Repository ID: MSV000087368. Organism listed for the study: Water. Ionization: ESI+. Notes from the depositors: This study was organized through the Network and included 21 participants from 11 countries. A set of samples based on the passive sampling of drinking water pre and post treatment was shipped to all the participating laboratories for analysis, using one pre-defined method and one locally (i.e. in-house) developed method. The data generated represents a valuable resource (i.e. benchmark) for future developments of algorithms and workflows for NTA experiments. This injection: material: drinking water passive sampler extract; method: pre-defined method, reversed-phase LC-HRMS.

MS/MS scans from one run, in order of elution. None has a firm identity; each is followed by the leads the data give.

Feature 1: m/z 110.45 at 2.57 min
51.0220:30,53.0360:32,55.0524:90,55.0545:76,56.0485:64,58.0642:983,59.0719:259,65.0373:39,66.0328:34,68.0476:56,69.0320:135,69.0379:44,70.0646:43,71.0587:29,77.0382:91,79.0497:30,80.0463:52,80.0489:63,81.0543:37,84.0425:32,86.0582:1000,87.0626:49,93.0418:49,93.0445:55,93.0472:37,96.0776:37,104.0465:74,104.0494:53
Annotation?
No formula scored well. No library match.

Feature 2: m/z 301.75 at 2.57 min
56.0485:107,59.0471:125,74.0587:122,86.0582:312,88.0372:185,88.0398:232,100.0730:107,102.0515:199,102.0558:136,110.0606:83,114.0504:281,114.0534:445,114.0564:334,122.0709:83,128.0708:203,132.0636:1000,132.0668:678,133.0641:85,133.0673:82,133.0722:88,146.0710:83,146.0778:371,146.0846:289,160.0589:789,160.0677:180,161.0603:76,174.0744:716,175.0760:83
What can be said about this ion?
Fragments with one fitting formula: 88.0398 C3H6NO2+. No formula scored well. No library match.

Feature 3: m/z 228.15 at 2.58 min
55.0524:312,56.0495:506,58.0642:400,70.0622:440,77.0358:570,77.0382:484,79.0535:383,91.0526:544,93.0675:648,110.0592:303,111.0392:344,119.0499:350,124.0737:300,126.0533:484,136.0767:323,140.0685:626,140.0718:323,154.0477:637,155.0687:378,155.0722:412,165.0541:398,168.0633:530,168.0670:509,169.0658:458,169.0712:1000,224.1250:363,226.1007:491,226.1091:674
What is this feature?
Fragments with one fitting formula: 77.0382 C6H5+, 56.0495 C3H6N+. No formula scored well. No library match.

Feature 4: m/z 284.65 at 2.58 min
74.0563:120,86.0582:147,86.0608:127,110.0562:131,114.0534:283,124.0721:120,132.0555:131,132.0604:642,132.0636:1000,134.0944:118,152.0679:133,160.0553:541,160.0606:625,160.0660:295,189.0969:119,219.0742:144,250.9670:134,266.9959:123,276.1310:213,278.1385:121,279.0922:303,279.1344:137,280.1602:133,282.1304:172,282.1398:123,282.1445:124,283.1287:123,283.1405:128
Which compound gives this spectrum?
No formula scored well. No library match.

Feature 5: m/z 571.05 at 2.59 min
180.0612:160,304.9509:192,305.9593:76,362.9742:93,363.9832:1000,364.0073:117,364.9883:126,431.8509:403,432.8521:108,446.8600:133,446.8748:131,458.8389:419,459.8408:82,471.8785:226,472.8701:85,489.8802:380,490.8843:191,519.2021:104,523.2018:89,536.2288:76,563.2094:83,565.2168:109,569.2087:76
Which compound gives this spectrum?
Reads as inorganic or metal-containing ion.

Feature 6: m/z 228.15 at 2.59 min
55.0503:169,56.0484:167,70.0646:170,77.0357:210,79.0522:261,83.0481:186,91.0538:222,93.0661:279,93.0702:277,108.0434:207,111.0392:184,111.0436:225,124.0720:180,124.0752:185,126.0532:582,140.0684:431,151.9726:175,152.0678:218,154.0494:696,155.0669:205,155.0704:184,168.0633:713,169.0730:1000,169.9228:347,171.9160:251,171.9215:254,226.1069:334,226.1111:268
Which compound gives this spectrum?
Fragments with one fitting formula: 93.0702 C7H9+, 91.0538 C7H7+. Often a marker: 91.0538 (benzyl or tropylium); isomers are possible. No formula scored well. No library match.

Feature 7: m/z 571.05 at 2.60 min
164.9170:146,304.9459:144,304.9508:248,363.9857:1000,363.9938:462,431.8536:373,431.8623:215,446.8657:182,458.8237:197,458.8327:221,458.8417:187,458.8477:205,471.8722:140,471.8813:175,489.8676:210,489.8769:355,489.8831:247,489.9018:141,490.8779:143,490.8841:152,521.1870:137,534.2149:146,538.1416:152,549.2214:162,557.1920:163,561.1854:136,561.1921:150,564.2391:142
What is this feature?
Reads as inorganic or metal-containing ion. This scan alone may not settle the call.

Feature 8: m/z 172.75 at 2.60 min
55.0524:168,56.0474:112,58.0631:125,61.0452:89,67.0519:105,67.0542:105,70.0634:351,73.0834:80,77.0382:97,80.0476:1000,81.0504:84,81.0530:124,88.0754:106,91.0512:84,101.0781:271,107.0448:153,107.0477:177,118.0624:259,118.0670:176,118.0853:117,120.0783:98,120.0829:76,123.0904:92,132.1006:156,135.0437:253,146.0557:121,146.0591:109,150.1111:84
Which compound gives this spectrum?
No formula scored well. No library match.

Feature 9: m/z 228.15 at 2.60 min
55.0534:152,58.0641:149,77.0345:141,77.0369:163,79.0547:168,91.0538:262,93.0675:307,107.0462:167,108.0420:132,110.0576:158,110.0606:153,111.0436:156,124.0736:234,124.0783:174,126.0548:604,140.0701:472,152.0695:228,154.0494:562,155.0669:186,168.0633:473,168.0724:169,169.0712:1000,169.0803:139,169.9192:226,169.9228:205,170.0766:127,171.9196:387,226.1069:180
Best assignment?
Fragments with one fitting formula: 91.0538 C7H7+, 79.0547 C6H7+. Often a marker: 91.0538 (benzyl or tropylium); isomers are possible. No formula scored well. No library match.

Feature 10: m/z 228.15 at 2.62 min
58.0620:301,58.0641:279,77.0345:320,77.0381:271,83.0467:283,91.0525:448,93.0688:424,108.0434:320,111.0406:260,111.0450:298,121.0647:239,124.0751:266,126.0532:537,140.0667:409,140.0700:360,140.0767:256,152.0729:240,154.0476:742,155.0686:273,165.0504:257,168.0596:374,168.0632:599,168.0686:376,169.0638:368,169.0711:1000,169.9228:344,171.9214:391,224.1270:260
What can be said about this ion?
No formula scored well. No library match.

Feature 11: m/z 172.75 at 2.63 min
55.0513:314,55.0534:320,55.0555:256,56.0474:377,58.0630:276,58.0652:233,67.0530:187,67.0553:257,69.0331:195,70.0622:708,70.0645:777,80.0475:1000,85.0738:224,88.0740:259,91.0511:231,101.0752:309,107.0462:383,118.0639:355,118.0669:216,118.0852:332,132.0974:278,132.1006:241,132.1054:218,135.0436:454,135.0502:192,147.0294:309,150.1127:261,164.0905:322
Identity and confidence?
No formula scored well. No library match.

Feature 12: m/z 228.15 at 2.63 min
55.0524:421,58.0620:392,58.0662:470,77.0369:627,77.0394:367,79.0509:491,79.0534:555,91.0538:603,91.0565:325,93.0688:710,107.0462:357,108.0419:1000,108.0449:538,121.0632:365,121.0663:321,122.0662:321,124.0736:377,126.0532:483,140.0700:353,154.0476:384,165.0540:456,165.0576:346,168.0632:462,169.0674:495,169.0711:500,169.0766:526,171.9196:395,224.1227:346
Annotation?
Fragments with one fitting formula: 169.0766 C11H9N2+. No formula scored well. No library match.

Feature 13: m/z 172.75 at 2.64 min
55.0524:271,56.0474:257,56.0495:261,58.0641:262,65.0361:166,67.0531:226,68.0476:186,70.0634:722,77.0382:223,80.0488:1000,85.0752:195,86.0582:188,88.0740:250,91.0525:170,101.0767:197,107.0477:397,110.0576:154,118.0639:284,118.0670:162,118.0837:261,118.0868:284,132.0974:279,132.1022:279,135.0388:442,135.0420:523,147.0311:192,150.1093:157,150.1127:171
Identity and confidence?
No formula scored well. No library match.

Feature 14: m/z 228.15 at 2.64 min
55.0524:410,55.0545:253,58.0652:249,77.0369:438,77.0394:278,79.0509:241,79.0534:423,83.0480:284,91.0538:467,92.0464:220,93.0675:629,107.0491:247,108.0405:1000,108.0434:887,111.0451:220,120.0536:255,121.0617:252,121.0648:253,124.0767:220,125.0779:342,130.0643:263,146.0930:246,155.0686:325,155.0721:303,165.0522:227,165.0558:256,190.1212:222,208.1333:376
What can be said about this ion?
Fragments with one fitting formula: 91.0538 C7H7+, 58.0652 C3H8N+, 55.0545 C4H7+. Often a marker: 91.0538 (benzyl or tropylium); isomers are possible. No formula scored well. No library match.

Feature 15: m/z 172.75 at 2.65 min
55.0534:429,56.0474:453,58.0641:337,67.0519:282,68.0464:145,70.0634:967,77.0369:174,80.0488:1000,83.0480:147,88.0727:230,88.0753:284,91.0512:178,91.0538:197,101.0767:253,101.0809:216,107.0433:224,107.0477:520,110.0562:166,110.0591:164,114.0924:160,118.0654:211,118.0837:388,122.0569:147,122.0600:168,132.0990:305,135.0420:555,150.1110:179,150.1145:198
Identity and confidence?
No formula scored well. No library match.

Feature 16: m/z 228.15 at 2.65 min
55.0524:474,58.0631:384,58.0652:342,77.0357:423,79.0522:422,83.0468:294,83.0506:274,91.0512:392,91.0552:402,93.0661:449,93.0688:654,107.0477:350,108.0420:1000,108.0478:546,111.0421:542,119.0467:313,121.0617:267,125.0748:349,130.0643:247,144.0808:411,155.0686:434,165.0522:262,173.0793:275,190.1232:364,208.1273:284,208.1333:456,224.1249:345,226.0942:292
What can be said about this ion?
Fragments with one fitting formula: 144.0808 C10H10N+, 58.0652 C3H8N+. No formula scored well. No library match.

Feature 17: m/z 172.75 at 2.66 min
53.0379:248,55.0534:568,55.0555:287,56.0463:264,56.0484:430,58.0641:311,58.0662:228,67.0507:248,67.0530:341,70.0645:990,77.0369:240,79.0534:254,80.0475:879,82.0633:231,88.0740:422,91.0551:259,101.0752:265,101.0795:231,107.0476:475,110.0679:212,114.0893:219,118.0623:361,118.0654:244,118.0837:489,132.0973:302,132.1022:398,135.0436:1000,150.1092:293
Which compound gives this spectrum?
No formula scored well. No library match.

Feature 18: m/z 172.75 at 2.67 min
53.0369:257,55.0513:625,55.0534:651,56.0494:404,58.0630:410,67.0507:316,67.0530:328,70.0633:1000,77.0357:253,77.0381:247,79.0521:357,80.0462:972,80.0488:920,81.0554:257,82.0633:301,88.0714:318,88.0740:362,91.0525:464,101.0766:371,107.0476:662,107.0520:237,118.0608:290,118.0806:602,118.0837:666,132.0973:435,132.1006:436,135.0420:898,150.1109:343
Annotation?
No formula scored well. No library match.

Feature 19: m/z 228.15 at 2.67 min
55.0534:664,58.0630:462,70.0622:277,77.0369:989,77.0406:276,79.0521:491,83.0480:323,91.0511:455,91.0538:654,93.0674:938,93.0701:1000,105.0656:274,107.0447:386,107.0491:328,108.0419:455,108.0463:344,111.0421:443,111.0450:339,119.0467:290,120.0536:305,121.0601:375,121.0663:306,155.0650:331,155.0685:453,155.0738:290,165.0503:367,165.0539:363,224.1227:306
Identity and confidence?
Fragments with one fitting formula: 93.0701 C7H9+. No formula scored well. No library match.
